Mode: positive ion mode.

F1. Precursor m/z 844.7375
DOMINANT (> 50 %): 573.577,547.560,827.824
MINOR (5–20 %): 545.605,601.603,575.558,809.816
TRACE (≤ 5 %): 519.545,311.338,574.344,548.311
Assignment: Ion formula probably C53H98NO6+. This scan alone may not settle the call. Retention 26.8 min.

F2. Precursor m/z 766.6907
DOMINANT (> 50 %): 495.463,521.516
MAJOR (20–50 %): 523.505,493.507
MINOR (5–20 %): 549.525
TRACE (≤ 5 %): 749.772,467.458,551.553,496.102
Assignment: Ion formula probably C47H92NO6+. Retention 26.8 min.

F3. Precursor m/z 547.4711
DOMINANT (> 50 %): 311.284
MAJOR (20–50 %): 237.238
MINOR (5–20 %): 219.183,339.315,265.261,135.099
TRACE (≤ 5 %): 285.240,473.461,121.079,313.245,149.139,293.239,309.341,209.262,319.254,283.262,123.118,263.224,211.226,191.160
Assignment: The ion is C35H63O4+. This scan alone may not settle the call. Some main peaks are unassigned, so the spectrum may be mixed. Retention 26.9 min.

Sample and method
Organism or sample type: Homo sapiens
Acquired on: LTQ Orbitrap Velos
Study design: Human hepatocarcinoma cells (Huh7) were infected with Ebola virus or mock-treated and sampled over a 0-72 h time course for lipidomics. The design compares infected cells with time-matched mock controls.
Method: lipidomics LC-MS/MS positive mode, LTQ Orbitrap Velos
Material: hepatocarcinoma cell line cells
Time: 48 h
Extract: chloroform/methanol lipid phase (MPLEx)
Treatment: Ebola virus infection
Dataset: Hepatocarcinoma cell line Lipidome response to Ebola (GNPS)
Keywords: omics, lipidomics, Ebola
Accession: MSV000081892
